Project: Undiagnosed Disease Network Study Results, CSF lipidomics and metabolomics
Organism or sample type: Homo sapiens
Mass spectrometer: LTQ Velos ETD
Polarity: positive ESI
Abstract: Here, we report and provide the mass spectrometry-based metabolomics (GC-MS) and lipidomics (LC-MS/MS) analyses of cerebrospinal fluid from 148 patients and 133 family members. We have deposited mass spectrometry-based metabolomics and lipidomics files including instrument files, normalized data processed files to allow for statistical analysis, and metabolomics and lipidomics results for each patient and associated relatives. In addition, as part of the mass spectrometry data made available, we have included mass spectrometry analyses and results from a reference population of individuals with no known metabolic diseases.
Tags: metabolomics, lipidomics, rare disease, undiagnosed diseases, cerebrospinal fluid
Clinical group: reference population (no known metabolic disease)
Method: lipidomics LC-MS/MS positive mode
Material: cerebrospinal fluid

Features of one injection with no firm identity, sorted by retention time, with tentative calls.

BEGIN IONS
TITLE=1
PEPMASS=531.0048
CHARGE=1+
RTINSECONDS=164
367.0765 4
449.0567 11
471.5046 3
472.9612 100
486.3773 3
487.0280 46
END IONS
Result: Reads as inorganic or metal-containing ion. This scan alone may not settle the call.

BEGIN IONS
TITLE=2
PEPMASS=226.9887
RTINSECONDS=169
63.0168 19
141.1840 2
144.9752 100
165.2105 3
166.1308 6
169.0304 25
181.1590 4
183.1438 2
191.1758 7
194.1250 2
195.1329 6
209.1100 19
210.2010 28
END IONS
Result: Reads as salt cluster ion (C4H7O5Na4+). This scan alone may not settle the call.

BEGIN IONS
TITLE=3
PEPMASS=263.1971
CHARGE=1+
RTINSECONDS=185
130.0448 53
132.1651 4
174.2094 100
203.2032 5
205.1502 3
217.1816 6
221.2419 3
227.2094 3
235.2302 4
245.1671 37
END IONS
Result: The ion is C12H27N2O4+. This scan alone may not settle the call.

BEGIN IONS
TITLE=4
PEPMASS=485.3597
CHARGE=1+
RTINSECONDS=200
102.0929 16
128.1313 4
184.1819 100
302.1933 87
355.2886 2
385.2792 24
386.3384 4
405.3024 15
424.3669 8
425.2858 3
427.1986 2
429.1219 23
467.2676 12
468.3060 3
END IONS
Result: Tentative composition C26H49N2O6+. This scan alone may not settle the call.
Peaks:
- 102.0929 = C5H12NO+
- 405.3024 = C25H41O4+

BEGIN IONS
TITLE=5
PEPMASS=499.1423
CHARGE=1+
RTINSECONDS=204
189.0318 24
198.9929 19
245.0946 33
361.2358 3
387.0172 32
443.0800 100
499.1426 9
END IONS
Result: Mass differences fit C4H8 to 443.0800. Formula candidates: C15H32O16P+, score 0.15.

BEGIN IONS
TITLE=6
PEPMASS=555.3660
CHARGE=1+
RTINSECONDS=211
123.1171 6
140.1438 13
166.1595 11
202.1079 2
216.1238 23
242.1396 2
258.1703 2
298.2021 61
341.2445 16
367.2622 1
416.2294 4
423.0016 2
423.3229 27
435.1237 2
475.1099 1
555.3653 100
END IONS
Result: C29H51N2O8+; most likely C29H50N2O8 as [M+H]+. No structure assigned. This scan alone may not settle the call.
Peaks:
- 123.1171 = C9H15+
- 140.1438 = C9H18N+
- 166.1595 = C11H20N+
- 216.1238 = C10H18NO4+
- 298.2021 = C16H28NO4+
- 341.2445 = C18H33N2O4+
- 416.2294 = C20H34NO8+
- 423.3229 = C24H43N2O4+
- 555.3653 = precursor

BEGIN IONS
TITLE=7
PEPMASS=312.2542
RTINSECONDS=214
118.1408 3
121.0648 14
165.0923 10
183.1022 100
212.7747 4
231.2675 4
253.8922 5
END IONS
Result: [M+NH4]+ of C18H30O3; a weak lead is NP-40, CC(C)(C)CC(C)(C)c1ccc(OCCOCCO)cc1 or something close to it.
Peaks:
- 121.0648 = C8H9O+
- 165.0923 = C10H13O2+
- 183.1022 = C10H15O3+
Chance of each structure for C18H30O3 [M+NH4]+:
- NP-40, CC(C)(C)CC(C)(C)c1ccc(OCCOCCO)cc1, p=0.44
- other, p=0.56

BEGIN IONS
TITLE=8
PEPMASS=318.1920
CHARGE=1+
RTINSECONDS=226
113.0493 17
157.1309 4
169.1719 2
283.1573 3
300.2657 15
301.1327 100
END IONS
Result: The ion is C15H28NO6+. This scan alone may not settle the call. Much of the strong signal is not assigned to this ion.

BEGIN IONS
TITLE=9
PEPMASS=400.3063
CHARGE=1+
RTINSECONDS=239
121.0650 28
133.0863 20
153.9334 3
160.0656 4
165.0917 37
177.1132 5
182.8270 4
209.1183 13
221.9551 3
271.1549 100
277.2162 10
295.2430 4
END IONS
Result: [M+NH4]+ of C22H38O5; a weak lead is Triton X-45(n=4), CC(C)(C)CC(C)(C)c1ccc(OCCOCCOCCOCCO)cc1 or something close to it.
Peaks:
- 121.0650 = C8H9O+
- 165.0917 = C10H13O2+
- 209.1183 = C12H17O3+
- 271.1549 = C14H23O5+
Chance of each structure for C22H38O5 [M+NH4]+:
- Triton X-45(n=4), CC(C)(C)CC(C)(C)c1ccc(OCCOCCOCCOCCO)cc1, p=0.43
- CCCCCC(C)(C)c1ccc(OCCOCCOCCOCCO)cc1, p=0.04
- other, p=0.53

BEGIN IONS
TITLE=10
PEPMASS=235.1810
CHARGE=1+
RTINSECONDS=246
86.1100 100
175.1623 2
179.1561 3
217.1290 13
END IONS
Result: Tentative composition C14H23N2O+. This scan alone may not settle the call.

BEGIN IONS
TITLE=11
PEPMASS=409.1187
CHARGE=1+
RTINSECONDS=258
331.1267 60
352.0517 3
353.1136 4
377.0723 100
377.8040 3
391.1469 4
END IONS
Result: Reads as metal adduct ion. This scan alone may not settle the call.

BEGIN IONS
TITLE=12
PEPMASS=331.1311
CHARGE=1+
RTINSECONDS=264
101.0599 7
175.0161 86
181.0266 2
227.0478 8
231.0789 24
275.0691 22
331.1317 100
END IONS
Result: Tentative composition C15H24O6P+.
Peaks:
- 101.0599 = C5H9O2+
- 175.0161 = C6H8O4P+
- 227.0478 = C10H12O4P+
- 231.0789 = C10H16O4P+
- 275.0691 = C11H16O6P+
- 331.1317 = precursor
Chance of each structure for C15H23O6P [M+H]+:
- CCCCOP(=O)(OCC1(CO)COC1)Oc1ccccc1 (in silico), p=0.15
- other, p=0.85

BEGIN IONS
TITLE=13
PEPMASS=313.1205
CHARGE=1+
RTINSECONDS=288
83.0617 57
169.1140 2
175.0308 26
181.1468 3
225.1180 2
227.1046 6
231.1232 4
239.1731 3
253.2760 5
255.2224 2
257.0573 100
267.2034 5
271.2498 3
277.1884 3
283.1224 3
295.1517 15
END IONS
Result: Mass differences fit C4H8 to 257.0573. By mass alone: 83.0617 C4H7N2+.

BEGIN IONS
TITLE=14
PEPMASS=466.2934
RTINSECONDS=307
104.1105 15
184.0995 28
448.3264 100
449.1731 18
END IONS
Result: Tentative composition C22H45NO7P+. This scan alone may not settle the call. Much of the strong signal is not assigned to this ion.

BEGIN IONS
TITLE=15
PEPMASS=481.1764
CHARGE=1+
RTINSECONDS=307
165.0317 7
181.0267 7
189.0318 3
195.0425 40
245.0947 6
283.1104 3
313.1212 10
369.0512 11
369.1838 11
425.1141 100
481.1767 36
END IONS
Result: Mass differences fit C4H8 to 425.1141. Formula candidates: C27H30O6P+, score 0.08.
